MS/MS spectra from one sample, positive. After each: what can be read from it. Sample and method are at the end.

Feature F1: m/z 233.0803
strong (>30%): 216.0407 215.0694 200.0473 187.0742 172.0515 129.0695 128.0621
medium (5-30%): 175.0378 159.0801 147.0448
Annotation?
Likely formula C13H12O4 ([M+H]+, ion C13H13O4+). tR 5.5 min.
Assigned peaks: m/z 215.0694 C13H11O3+ (loss of H2O); m/z 200.0473 C12H8O3+•; m/z 187.0742 C12H11O2+ (loss of CH2O2); m/z 175.0378 C10H7O3+ (loss of C3H6O); m/z 172.0515 C11H8O2+•; m/z 159.0801 C11H11O+ (loss of C2H2O3); m/z 129.0695 C10H9+; m/z 128.0621 C10H8+•

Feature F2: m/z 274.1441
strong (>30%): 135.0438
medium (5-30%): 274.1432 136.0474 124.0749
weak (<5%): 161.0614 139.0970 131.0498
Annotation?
[M+H]+ of C16H19NO3, probably Piperamide-C5:1, O=C(C=CCCc1ccc2c(c1)OCO2)N1CCCC1. Likely class: Benzodioxoles. tR 5.5 min.
Assigned peaks: m/z 274.1432 C16H20NO3+ precursor; m/z 135.0438 C8H7O2+ methylenedioxybenzyl or methoxybenzoyl; m/z 124.0749 C7H10NO+
Structure candidates for C16H19NO3 [M+H]+, most likely first: Piperamide-C5:1, O=C(C=CCCc1ccc2c(c1)OCO2)N1CCCC1 0.71; other 0.29

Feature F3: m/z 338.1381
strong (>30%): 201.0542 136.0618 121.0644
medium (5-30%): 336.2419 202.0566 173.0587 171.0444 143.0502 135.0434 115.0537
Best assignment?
Fragments with one fitting formula: 136.0618 C5H6N5+, 121.0644 C8H9O+, 115.0537 C9H7+. Often a marker: 136.0618 (protonated adenine); isomers are possible. tR 5.5 min.

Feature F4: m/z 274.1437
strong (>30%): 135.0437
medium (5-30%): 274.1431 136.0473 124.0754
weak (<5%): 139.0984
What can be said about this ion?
[M+H]+ of C16H19NO3, probably Piperamide-C5:1, O=C(C=CCCc1ccc2c(c1)OCO2)N1CCCC1. Likely class: Benzodioxoles. tR 5.5 min.
Assigned peaks: m/z 274.1431 C16H20NO3+ precursor; m/z 135.0437 C8H7O2+ methylenedioxybenzyl or methoxybenzoyl; m/z 124.0754 C7H10NO+
Structure candidates for C16H19NO3 [M+H]+, most likely first: Piperamide-C5:1, O=C(C=CCCc1ccc2c(c1)OCO2)N1CCCC1 0.71; other 0.29

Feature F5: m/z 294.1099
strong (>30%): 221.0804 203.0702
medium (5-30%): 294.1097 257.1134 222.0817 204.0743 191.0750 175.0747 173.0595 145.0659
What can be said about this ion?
Ion formula probably C16H17NNaO3+. tR 5.6 min.
Assigned peaks: m/z 294.1097 C16H17NNaO3+ precursor; m/z 221.0804 C13H12NNaO+•; m/z 203.0702 C12H11O3+ (loss of C4H6NNa); m/z 175.0747 C11H11O2+; m/z 173.0595 C11H9O2+

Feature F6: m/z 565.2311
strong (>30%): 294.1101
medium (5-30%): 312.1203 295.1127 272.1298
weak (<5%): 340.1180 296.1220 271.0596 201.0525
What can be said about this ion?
Ion formula probably C32H34N2NaO6+. tR 5.6 min.
Assigned peaks: m/z 312.1203 C16H19NNaO4+; m/z 294.1101 C16H17NNaO3+; m/z 272.1298 C19H16N2+•

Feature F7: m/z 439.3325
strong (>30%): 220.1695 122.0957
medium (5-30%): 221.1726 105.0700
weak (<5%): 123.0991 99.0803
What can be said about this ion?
The ion at 220.1695 would be the monomer if this is a proton-bound dimer. Formula candidates: C28H43N2O2+, score 0.45. Fragments with one fitting formula: 122.0957 C8H12N+, 105.0700 C8H9+. tR 5.8 min.

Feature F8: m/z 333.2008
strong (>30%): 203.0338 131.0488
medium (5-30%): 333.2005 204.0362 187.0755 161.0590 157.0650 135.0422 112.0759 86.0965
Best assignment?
Fragments with one fitting formula: 112.0759 C6H10NO+, 86.0965 C5H12N+. tR 5.8 min.

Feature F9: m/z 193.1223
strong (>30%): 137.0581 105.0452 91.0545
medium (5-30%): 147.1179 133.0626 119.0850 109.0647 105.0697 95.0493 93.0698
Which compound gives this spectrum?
Tentatively Senkyunolide A, CCCCC1OC(=O)C2=C1CCC=C2 (C12H16O2, [M+H]+). tR 5.9 min.
Assigned peaks: m/z 119.0850 C9H11+ (loss of C3H6O2); m/z 109.0647 C7H9O+ (loss of C5H8O); m/z 105.0697 C8H9+ (loss of C4H8O2); m/z 95.0493 C6H7O+ (loss of C6H10O); m/z 93.0698 C7H9+; m/z 91.0545 C7H7+
Structure candidates for C12H16O2 [M+H]+, most likely first: Senkyunolide A, CCCCC1OC(=O)C2=C1CCC=C2 0.57; 3-butan-2-yl-4,5-dihydro-3H-2-benzofuran-1-one, CCC(C)C1OC(=O)C2=C1CCC=C2 0.05; other 0.38

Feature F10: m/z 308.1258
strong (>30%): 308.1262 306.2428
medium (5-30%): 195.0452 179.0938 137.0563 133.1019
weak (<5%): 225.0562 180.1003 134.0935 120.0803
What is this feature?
Ion formula probably C17H19NNaO3+. This scan alone may not settle the call. Much of the strong signal is not assigned to this ion. tR 6.1 min.

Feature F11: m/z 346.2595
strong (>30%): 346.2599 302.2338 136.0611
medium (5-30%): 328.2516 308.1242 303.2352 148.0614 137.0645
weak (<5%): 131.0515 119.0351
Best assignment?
Formula candidates: C19H32N5O+, score 0.63. Top candidate: [M+H]+ of C19H31N5O. If C19H32N5O+: assigned ions: 302.2338 C17H28N5+, 148.0614 C6H6N5+, 136.0611 C5H6N5+, 119.0351 C5H3N4+. tR 6.2 min.

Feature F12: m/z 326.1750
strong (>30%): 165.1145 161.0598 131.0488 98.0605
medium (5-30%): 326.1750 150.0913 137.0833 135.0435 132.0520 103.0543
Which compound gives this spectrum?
Tentatively O=C(C=CC=CCCC=Cc1ccc2c(c1)OCO2)N1CCCC1 (C20H23NO3, [M+H]+). Likely class: Benzodioxoles. tR 6.6 min.
Assigned peaks: m/z 326.1750 C20H24NO3+ precursor; m/z 165.1145 C10H15NO+•; m/z 161.0598 C10H9O2+; m/z 150.0913 C9H12NO+; m/z 135.0435 C8H7O2+; m/z 131.0488 C9H7O+; m/z 103.0543 C8H7+; m/z 98.0605 C5H8NO+
Structure candidates for C20H23NO3 [M+H]+, most likely first: O=C(C=CC=CCCC=Cc1ccc2c(c1)OCO2)N1CCCC1 0.70; other 0.30

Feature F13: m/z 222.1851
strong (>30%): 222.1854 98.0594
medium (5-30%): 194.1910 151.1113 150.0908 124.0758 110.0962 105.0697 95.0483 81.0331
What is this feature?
Likely the lipid FA 10:2 amide of pyrrolidine (C14H23NO, [M+H]+). tR 6.6 min.
Assigned peaks: m/z 222.1854 C14H24NO+ precursor; m/z 151.1113 C10H15O+ (loss of C4H9N); m/z 150.0908 C9H12NO+ (loss of C5H12); m/z 124.0758 C7H10NO+ (loss of C7H14); m/z 110.0962 C7H12N+; m/z 105.0697 C8H9+; m/z 98.0594 C5H8NO+; m/z 95.0483 C6H7O+; m/z 81.0331 C5H5O+

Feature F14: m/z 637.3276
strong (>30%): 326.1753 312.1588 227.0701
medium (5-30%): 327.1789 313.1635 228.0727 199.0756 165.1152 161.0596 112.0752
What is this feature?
Formula candidates: C29H54N2O9PS+, score 0.26. Fragments with one fitting formula: 112.0752 C6H10NO+. tR 6.6 min.

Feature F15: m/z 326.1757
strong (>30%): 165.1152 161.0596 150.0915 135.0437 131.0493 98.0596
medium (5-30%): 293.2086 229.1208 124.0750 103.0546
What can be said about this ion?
Tentatively O=C(C=CC=CCCC=Cc1ccc2c(c1)OCO2)N1CCCC1 (C20H23NO3, [M+H]+). Likely class: Benzodioxoles. tR 6.7 min.
Assigned peaks: m/z 229.1208 C15H17O2+ (loss of C5H7NO); m/z 165.1152 C10H15NO+•; m/z 161.0596 C10H9O2+; m/z 150.0915 C9H12NO+; m/z 135.0437 C8H7O2+; m/z 131.0493 C9H7O+; m/z 124.0750 C7H10NO+; m/z 103.0546 C8H7+; m/z 98.0596 C5H8NO+
Structure candidates for C20H23NO3 [M+H]+, most likely first: O=C(C=CC=CCCC=Cc1ccc2c(c1)OCO2)N1CCCC1 0.65; other 0.35

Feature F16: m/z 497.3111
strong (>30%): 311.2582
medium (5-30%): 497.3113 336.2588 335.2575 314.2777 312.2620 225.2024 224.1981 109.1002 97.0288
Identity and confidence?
Ion formula probably C27H45O8+. tR 6.8 min.
Assigned peaks: m/z 497.3113 C27H45O8+ precursor; m/z 335.2575 C21H35O3+; m/z 311.2582 C19H35O3+; m/z 109.1002 C8H13+; m/z 97.0288 C5H5O2+

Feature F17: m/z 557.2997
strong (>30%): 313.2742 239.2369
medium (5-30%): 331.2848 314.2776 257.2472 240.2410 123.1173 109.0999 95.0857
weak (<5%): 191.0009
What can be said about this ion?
Ion formula C25H49O11S+; adduct and structure open. tR 6.9 min.

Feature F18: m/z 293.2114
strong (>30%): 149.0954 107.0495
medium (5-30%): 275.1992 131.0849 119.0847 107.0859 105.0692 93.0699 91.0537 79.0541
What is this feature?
Likely formula C18H28O3 ([M+H]+, ion C18H29O3+). tR 6.9 min.
Assigned peaks: m/z 275.1992 C18H27O2+ (loss of H2O); m/z 149.0954 C10H13O+; m/z 131.0849 C10H11+; m/z 119.0847 C9H11+; m/z 107.0859 C8H11+; m/z 107.0495 C7H7O+; m/z 105.0692 C8H9+; m/z 93.0699 C7H9+; m/z 91.0537 C7H7+; m/z 79.0541 C6H7+

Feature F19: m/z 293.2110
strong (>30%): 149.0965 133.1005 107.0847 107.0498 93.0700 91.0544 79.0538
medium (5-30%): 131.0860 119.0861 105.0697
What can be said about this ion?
Likely formula C18H28O3 ([M+H]+, ion C18H29O3+). tR 7.0 min.
Assigned peaks: m/z 149.0965 C10H13O+; m/z 133.1005 C10H13+; m/z 131.0860 C10H11+; m/z 119.0861 C9H11+; m/z 107.0847 C8H11+; m/z 107.0498 C7H7O+; m/z 105.0697 C8H9+; m/z 93.0700 C7H9+; m/z 91.0544 C7H7+; m/z 79.0538 C6H7+

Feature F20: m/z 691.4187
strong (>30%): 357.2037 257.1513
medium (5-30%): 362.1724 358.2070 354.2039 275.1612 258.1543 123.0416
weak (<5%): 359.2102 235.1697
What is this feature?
Ion formula probably C40H60NaO8+. Likely class: Prenol lipids. tR 7.1 min.
Assigned peaks: m/z 357.2037 C20H30NaO4+; m/z 275.1612 C15H24NaO3+; m/z 257.1513 C15H22NaO2+; m/z 123.0416 C5H8NaO2+

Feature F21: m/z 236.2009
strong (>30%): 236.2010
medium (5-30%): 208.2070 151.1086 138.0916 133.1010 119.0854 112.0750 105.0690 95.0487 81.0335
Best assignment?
Likely the lipid FA 10:2 amide of piperidine (C15H25NO, [M+H]+). tR 7.1 min.
Assigned peaks: m/z 236.2010 C15H26NO+ precursor; m/z 138.0916 C8H12NO+ (loss of C7H14); m/z 133.1010 C10H13+; m/z 119.0854 C9H11+; m/z 112.0750 C6H10NO+; m/z 105.0690 C8H9+; m/z 95.0487 C6H7O+; m/z 81.0335 C5H5O+

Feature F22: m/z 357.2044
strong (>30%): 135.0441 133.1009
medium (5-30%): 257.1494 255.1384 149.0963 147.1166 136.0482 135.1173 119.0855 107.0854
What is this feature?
Likely formula C20H30O4 ([M+Na]+, ion C20H30NaO4+). This scan alone may not settle the call. tR 7.1 min.
Assigned peaks: m/z 149.0963 C10H13O+; m/z 147.1166 C11H15+; m/z 135.1173 C10H15+; m/z 135.0441 C8H7O2+; m/z 133.1009 C10H13+; m/z 119.0855 C9H11+; m/z 107.0854 C8H11+
Structure candidates for C20H30O4 [M+Na]+, most likely first: Crispanone, CC=C(C)C(=O)OC1C=C(C)CCC2(O)C(C(C)C)CC(=O)C12C 0.13; Lapidine, CC=C(C)C(=O)OC1CC(C)=CC(=O)C2(C)CCC(O)(C(C)C)C12 0.06; other 0.81

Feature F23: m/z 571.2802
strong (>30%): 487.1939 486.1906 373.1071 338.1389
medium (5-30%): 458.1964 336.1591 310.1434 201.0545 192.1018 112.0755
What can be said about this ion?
Tentatively O=C(C1C=CC(c2ccc3c(c2)OCO3)C(C=Cc2ccc3c(c2)OCO3)C1C(=O)N1CCCCC1)N1CCCCC1 or a related isomer (C34H38N2O6, [M+H]+). tR 7.2 min.
Assigned peaks: m/z 486.1906 C29H28NO6+ (loss of C5H11N); m/z 458.1964 C28H28NO5+; m/z 373.1071 C23H17O5+; m/z 338.1389 C20H20NO4+; m/z 336.1591 C21H22NO3+; m/z 310.1434 C19H20NO3+; m/z 201.0545 C12H9O3+; m/z 192.1018 C11H14NO2+; m/z 112.0755 C6H10NO+
Structure candidates for C34H38N2O6 [M+H]+, most likely first: O=C(C1C=CC(c2ccc3c(c2)OCO3)C(C=Cc2ccc3c(c2)OCO3)C1C(=O)N1CCCCC1)N1CCCCC1 0.29; O=C(C1C=CC(c2ccc3c(c2)OCO3)C(C(=O)N2CCCCC2)C1C=Cc1ccc2c(c1)OCO2)N1CCCCC1 0.13; Pipercyclobutanamide A(rel), O=C(C=CC1C(C=Cc2ccc3c(c2)OCO3)C(C(=O)N2CCCCC2)C1c1ccc2c(c1)OCO2)N1CCCCC1 0.05; O=C(C=CC1C(c2ccc3c(c2)OCO3)C=CC(C(=O)N2CCCCC2)C1c1ccc2c(c1)OCO2)N1CCCCC1 0.05; O=C(C1C(C=Cc2ccc3c(c2)OCO3)C(C=Cc2ccc3c(c2)OCO3)C1C(=O)N1CCCCC1)N1CCCCC1 0.03; other 0.45

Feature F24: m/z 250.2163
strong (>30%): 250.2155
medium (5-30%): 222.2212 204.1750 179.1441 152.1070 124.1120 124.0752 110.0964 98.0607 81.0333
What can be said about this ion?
A weak lead: FA 12:2 amide of pyrrolidine, C16H27NO, [M+H]+. tR 7.5 min.
Assigned peaks: m/z 250.2155 C16H28NO+ precursor; m/z 222.2212 C15H28N+ (loss of CO); m/z 204.1750 C14H22N+ (loss of C2H6O); m/z 152.1070 C9H14NO+ (loss of C7H14); m/z 124.1120 C8H14N+; m/z 124.0752 C7H10NO+; m/z 110.0964 C7H12N+; m/z 98.0607 C5H8NO+; m/z 81.0333 C5H5O+

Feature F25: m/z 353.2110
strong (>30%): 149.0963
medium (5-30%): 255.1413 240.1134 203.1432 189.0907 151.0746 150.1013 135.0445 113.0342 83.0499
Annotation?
Ion formula probably C23H29O3+. tR 7.6 min.
Assigned peaks: m/z 240.1134 C16H16O2+•; m/z 203.1432 C14H19O+; m/z 189.0907 C12H13O2+; m/z 151.0746 C9H11O2+; m/z 149.0963 C10H13O+; m/z 135.0445 C8H7O2+; m/z 83.0499 C5H7O+

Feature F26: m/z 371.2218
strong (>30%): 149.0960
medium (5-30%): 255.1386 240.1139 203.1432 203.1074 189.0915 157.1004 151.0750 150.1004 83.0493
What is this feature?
Ion formula probably C23H31O4+. tR 7.6 min.
Assigned peaks: m/z 203.1432 C14H19O+; m/z 189.0915 C12H13O2+; m/z 157.1004 C12H13+; m/z 151.0750 C9H11O2+; m/z 149.0960 C10H13O+; m/z 83.0493 C5H7O+

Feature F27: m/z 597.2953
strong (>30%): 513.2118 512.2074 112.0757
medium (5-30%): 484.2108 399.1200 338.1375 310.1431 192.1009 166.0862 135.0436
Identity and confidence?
Likely formula C36H40N2O6 ([M+H]+, ion C36H41N2O6+). Likely class: Benzodioxoles. tR 7.6 min.
Assigned peaks: m/z 484.2108 C30H30NO5+; m/z 338.1375 C20H20NO4+; m/z 310.1431 C19H20NO3+; m/z 192.1009 C11H14NO2+; m/z 166.0862 C9H12NO2+; m/z 135.0436 C8H7O2+; m/z 112.0757 C6H10NO+

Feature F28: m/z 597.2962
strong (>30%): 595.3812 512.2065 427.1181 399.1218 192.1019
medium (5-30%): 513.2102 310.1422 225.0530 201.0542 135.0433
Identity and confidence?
Likely formula C36H40N2O6 ([M+H]+, ion C36H41N2O6+). tR 7.7 min.
Assigned peaks: m/z 512.2065 C31H30NO6+ (loss of C5H11N); m/z 427.1181 C26H19O6+; m/z 399.1218 C25H19O5+; m/z 310.1422 C19H20NO3+; m/z 201.0542 C12H9O3+; m/z 192.1019 C11H14NO2+; m/z 135.0433 C8H7O2+
Structure candidates for C36H40N2O6 [M+H]+, most likely first: O=C(C1C(C=CC=Cc2ccc3c(c2)OCO3)C(C=Cc2ccc3c(c2)OCO3)C1C(=O)N1CCCCC1)N1CCCCC1 0.26; other 0.74

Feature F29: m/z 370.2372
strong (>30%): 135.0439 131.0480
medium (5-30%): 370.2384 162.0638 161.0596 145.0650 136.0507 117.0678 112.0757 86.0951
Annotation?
Tentatively O=C(C=CCCCCCCC=Cc1ccc2c(c1)OCO2)N1CCCCC1 (C23H31NO3, [M+H]+). Likely class: Benzodioxoles. tR 7.8 min.
Assigned peaks: m/z 370.2384 C23H32NO3+ precursor; m/z 161.0596 C10H9O2+; m/z 145.0650 C10H9O+; m/z 135.0439 C8H7O2+; m/z 131.0480 C9H7O+; m/z 112.0757 C6H10NO+
Structure candidates for C23H31NO3 [M+H]+, most likely first: O=C(C=CCCCCCCC=Cc1ccc2c(c1)OCO2)N1CCCCC1 0.56; other 0.44

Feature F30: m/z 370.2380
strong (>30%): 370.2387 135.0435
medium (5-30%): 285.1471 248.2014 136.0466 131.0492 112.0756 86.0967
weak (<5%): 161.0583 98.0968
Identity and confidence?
Tentatively O=C(C=CCCCCCCC=Cc1ccc2c(c1)OCO2)N1CCCCC1 (C23H31NO3, [M+H]+). Likely class: Benzodioxoles. tR 7.9 min.
Assigned peaks: m/z 370.2387 C23H32NO3+ precursor; m/z 285.1471 C18H21O3+ (loss of C5H11N); m/z 161.0583 C10H9O2+; m/z 135.0435 C8H7O2+; m/z 131.0492 C9H7O+; m/z 112.0756 C6H10NO+; m/z 98.0968 C6H12N+; m/z 86.0967 C5H12N+
Structure candidates for C23H31NO3 [M+H]+, most likely first: O=C(C=CCCCCCCC=Cc1ccc2c(c1)OCO2)N1CCCCC1 0.59; other 0.41

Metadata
Source given for the study: food metagenome
Mass spectrometer: maXis
Preparation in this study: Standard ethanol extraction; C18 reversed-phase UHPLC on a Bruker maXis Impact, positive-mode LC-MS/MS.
Study design: Untargeted metabolomics of diverse complex food samples, including condiments, sauces, spices and sweeteners, extracted with ethanol. The study is a survey of food chemistry with no designed group comparison.
Extract: ethanol
Method: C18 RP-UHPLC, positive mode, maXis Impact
Dataset: GFOP - Food - Plate10 complex condiments
Tags: Global FoodOmics, GFOP, food, complex, condiment, metabolome
